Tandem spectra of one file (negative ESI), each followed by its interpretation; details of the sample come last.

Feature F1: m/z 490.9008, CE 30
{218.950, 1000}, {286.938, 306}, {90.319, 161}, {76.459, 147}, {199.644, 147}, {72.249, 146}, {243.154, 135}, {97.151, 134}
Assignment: Likely inorganic or metal-containing ion. This scan alone may not settle the call. Retention 0.9 min.

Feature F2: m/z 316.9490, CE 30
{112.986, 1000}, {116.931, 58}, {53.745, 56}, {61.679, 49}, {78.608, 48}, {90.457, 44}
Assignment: Reads as salt cluster ion (C5H5O10Na4-). This scan alone may not settle the call. Retention 0.9 min.

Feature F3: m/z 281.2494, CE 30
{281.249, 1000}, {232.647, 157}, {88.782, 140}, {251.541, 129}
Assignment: Tentative composition C18H33O2-. This scan alone may not settle the call. Retention 0.8 min.

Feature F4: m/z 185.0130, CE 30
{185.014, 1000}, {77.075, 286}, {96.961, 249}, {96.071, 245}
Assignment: Tentative composition C4H9O6S-. Retention 0.8 min.

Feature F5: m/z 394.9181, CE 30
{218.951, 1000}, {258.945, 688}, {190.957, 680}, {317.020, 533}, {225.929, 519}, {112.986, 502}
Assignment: Likely inorganic or metal-containing ion. Retention 0.9 min.

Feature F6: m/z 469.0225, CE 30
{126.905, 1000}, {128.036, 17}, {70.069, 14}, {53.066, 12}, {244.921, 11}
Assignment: Likely inorganic or metal-containing ion. Retention 0.8 min.

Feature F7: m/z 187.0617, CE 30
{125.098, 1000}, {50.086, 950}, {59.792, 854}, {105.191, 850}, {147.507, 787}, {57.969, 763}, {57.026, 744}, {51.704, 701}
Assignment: Tentative composition C8H11O5-. Much of the strong signal is not assigned to this ion. Retention 0.8 min.

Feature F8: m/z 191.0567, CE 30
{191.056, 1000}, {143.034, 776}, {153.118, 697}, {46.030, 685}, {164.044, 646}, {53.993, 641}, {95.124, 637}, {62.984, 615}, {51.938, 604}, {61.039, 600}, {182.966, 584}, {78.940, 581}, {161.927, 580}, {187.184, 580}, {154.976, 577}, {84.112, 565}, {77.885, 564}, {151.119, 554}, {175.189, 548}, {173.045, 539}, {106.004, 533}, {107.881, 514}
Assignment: Composition C7H11O6-; not identified further. This scan alone may not settle the call. Much of the strong signal is not assigned to this ion. Retention 0.9 min.

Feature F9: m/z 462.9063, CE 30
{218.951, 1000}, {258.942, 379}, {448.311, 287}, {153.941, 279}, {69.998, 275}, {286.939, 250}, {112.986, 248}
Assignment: Likely inorganic or metal-containing ion. Retention 0.9 min.

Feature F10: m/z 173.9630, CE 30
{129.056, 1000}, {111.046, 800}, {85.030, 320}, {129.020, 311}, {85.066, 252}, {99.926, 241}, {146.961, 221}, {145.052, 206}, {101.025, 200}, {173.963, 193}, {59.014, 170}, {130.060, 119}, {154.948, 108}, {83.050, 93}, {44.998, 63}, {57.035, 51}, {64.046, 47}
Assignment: Formula: undetermined. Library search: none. The spectrum may be mixed. Retention 0.8 min.

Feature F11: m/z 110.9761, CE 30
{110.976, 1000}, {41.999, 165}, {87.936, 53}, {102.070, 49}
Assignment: Composition CH3O4S-; not identified further. This scan alone may not settle the call. Retention 0.8 min.

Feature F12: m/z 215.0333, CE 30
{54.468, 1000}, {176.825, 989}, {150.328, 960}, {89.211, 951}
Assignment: Tentative composition C5H12O7P-. This scan alone may not settle the call. Much of the strong signal is not assigned to this ion. Retention 0.8 min.

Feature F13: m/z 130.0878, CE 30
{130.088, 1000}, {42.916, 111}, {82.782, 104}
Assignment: Composition C6H12NO2-; not identified further. This scan alone may not settle the call. Retention 0.8 min.

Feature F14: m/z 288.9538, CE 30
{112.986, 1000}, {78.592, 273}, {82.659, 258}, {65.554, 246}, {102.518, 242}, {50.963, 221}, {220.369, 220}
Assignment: Reads as salt cluster ion (C4H5O9Na4-). This scan alone may not settle the call. Retention 0.9 min.

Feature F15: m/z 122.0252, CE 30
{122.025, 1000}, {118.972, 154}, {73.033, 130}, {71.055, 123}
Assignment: Ion C6H4NO2-, likely [M-H]- of C6H5NO2; structure open. Retention 0.9 min.

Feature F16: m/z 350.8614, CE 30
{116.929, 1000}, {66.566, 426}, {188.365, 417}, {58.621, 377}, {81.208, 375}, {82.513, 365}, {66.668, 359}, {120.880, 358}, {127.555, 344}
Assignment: Likely inorganic or metal-containing ion. This scan alone may not settle the call. Retention 0.8 min.

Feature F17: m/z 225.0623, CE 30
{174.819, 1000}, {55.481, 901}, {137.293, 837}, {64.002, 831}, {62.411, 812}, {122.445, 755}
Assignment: Composition C7H13O8-; not identified further. This scan alone may not settle the call. Much of the strong signal is not assigned to this ion. Retention 0.8 min.

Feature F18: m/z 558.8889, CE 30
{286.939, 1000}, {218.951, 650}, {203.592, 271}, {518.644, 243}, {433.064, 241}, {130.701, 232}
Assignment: Likely inorganic or metal-containing ion. This scan alone may not settle the call. Retention 0.9 min.

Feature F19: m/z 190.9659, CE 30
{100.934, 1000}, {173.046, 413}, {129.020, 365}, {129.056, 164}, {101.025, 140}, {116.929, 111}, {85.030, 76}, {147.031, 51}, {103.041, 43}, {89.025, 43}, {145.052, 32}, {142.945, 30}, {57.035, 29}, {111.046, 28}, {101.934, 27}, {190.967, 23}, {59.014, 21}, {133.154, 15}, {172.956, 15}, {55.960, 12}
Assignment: Likely inorganic or metal-containing ion. This scan alone may not settle the call. The spectrum may be mixed. Retention 0.8 min.

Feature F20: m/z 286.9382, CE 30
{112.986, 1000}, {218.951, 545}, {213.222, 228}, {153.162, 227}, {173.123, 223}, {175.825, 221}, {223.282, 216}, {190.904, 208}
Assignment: Likely inorganic or metal-containing ion. This scan alone may not settle the call. Retention 0.9 min.

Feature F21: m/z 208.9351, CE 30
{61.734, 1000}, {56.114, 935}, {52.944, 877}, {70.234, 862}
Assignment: Tentative composition C5H3Cl2N2OS-. This scan alone may not settle the call. Much of the strong signal is not assigned to this ion. Retention 0.8 min.

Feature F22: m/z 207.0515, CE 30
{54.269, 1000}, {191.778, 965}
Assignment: Composition C7H11O7-; not identified further. This scan alone may not settle the call. Much of the strong signal is not assigned to this ion. Retention 0.8 min.

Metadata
Organism or sample type: Acinetobacter johnsonii
Instrument: Thermo Orbitrap Exploris 120
This injection: method: negative ion mode; material: sterilized milk culture; treatment: psychrophilic isolate inoculated, 6.5 C for 10 days; group: psychrophile; strain: isolate F22; chromatography: Reversed phase; ACQUITY UPLC HSS T3 (150 x 2.1mm,1.8um)
Project: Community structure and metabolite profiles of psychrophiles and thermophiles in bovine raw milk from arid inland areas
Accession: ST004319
